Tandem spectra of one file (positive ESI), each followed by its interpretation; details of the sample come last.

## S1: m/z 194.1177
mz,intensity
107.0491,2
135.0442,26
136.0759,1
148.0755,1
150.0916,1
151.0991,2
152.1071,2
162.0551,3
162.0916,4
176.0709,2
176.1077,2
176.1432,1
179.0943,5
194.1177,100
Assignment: Small ions: 152.1071 C9H14NO+, 150.0916 C9H12NO+, 107.0491 C7H7O+. No confident formula. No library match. Retention time: 2.7 min.

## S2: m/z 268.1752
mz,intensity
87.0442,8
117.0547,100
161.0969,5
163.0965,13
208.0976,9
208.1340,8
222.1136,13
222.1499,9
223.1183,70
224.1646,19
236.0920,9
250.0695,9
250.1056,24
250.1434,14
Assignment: No confident formula. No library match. Retention time: 2.8 min.

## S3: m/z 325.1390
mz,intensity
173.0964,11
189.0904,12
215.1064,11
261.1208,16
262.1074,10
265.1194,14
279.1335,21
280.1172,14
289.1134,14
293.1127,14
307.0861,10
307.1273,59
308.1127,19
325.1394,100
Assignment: No confident formula. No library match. Retention time: 2.8 min.

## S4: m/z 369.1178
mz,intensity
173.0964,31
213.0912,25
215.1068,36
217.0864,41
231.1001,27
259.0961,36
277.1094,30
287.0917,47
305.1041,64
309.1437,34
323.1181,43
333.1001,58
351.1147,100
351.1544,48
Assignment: No confident formula. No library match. Retention time: 2.8 min.

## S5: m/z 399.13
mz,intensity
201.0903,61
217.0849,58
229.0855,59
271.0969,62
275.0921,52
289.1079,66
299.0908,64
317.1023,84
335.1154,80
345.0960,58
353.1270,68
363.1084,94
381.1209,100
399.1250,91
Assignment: Reads as calcium adduct ion (CaC15H28O8Na+). Retention time: 2.8 min.

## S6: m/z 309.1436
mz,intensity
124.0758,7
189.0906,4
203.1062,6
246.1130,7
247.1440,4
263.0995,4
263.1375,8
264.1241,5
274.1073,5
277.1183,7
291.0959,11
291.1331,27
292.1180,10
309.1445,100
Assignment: Small ions: 124.0758 C7H10NO+. No confident formula. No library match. Retention time: 2.8 min.

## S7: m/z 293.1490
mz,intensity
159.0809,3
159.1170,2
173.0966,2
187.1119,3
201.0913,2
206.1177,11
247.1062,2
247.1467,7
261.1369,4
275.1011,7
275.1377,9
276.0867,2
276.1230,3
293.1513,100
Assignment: Small ions: 159.1170 C12H15+. No confident formula. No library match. Retention time: 2.8 min.

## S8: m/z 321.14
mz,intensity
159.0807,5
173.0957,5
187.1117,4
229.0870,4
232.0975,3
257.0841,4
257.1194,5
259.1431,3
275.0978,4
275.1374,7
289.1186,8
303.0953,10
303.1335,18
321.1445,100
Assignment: No confident formula. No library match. Retention time: 2.8 min.

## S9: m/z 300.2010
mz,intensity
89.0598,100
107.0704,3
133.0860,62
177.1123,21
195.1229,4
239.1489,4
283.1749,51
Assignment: Small ions: 89.0598 C4H9O2+. No confident formula. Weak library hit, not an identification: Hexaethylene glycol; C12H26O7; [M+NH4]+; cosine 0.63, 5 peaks. Retention time: 2.9 min.

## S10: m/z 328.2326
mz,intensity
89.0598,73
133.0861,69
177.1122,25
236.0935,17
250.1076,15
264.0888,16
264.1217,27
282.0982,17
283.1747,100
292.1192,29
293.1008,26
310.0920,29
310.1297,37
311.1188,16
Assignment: Small ions: 89.0598 C4H9O2+. No confident formula. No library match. Retention time: 2.9 min.

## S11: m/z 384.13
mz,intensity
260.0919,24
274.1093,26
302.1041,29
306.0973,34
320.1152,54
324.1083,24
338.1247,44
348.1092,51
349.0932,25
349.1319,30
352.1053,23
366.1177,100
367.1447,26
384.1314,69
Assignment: No confident formula. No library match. Retention time: 2.9 min.

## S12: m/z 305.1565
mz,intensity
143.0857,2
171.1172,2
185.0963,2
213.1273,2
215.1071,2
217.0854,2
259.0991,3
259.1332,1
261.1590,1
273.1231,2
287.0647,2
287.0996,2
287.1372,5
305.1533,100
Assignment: Small ions: 171.1172 C13H15+, 143.0857 C11H11+. No confident formula. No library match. Retention time: 2.9 min.

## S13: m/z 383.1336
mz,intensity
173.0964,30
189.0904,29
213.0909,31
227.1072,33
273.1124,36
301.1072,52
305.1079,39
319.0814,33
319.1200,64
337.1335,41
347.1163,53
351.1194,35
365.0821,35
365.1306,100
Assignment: No confident formula. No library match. Retention time: 2.9 min.

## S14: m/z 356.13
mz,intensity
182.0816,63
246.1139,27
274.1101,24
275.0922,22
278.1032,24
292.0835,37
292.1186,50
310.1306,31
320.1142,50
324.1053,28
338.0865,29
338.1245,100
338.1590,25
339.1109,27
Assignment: No confident formula. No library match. Retention time: 2.9 min.

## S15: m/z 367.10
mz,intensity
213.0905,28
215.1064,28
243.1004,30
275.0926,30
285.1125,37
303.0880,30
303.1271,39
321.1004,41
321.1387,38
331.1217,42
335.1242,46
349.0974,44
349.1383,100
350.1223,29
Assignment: Reads as calcium adduct ion (CaC15H23N2O4S+). Retention time: 2.9 min.

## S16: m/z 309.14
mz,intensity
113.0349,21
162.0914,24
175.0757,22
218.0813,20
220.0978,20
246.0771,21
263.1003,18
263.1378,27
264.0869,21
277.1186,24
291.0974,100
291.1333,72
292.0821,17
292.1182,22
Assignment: Small ions: 113.0349 C4H5N2O2+. No confident formula. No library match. Retention time: 2.9 min.

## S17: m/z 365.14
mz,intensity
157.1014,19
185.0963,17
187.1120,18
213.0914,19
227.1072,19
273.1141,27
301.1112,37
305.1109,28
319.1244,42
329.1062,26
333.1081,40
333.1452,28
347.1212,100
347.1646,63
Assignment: Small ions: 157.1014 C12H13+. No confident formula. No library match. Retention time: 2.9 min.

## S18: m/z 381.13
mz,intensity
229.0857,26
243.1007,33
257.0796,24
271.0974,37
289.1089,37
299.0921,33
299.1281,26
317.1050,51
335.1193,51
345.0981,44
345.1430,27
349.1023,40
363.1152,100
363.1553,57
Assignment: No confident formula. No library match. Retention time: 3.0 min.

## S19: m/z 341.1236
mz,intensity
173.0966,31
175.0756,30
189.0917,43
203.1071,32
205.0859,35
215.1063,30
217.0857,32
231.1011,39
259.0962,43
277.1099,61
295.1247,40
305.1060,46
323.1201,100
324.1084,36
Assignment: No confident formula. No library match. Retention time: 3.0 min.

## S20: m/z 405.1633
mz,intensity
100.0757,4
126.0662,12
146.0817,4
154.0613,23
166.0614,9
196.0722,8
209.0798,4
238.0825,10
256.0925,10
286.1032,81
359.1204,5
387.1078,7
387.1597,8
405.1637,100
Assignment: Small ions: 154.0613 C6H8N3O2+, 126.0662 C5H8N3O+. No confident formula. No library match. Retention time: 3.0 min.

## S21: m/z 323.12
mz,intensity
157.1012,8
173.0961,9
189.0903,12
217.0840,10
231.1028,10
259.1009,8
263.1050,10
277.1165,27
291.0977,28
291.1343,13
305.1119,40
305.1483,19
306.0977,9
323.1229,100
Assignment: Small ions: 157.1012 C12H13+. No confident formula. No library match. Retention time: 3.0 min.

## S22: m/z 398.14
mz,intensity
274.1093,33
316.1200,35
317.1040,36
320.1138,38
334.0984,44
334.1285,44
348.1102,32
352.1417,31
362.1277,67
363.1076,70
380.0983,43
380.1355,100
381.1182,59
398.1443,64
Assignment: Reads as metal adduct ion. Retention time: 3.0 min.

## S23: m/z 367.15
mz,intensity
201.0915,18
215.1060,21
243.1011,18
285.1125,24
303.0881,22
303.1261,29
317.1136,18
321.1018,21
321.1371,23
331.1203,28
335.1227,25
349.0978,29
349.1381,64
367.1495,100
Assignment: No confident formula. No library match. Retention time: 3.0 min.

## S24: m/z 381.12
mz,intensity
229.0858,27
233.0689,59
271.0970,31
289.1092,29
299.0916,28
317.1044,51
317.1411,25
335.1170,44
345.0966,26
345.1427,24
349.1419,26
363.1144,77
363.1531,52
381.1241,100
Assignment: No confident formula. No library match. Retention time: 3.1 min.

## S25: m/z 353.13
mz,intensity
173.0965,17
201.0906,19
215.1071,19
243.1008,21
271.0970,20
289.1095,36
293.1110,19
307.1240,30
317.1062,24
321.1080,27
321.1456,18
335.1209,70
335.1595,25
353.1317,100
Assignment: Reads as calcium adduct ion (CaC17H24NO3Na+). Retention time: 3.1 min.

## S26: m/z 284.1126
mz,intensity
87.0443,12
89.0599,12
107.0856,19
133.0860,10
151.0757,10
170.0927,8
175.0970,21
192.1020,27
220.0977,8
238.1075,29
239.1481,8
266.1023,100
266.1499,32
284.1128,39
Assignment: Small ions: 151.0757 C9H11O2+, 133.0860 C6H13O3+, 107.0856 C8H11+, 89.0599 C4H9O2+, 87.0443 C4H7O2+. No confident formula. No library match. Retention time: 3.1 min.

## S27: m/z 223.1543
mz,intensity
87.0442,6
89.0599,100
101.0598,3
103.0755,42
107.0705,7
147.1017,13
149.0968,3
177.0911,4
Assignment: Small ions: 147.1017 C7H15O3+, 107.0705 C4H11O3+, 103.0755 C5H11O2+, 89.0599 C4H9O2+. No confident formula. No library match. Retention time: 3.1 min.

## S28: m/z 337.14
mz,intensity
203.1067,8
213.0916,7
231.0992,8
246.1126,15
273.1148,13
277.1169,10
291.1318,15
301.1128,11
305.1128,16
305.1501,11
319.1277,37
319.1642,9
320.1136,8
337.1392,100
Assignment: No confident formula. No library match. Retention time: 3.1 min.

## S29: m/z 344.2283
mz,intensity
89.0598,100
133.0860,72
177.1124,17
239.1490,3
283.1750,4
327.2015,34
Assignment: Small ions: 133.0860 C6H13O3+, 89.0598 C4H9O2+. No confident formula. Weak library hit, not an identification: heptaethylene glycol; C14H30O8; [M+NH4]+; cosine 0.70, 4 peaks. Retention time: 3.2 min.

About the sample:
Source given for the study: environmental samples
Acquired on: Q Exactive
Method: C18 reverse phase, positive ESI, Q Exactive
Latitude and longitude as deposited: 34.85 N, 121.40 W
Data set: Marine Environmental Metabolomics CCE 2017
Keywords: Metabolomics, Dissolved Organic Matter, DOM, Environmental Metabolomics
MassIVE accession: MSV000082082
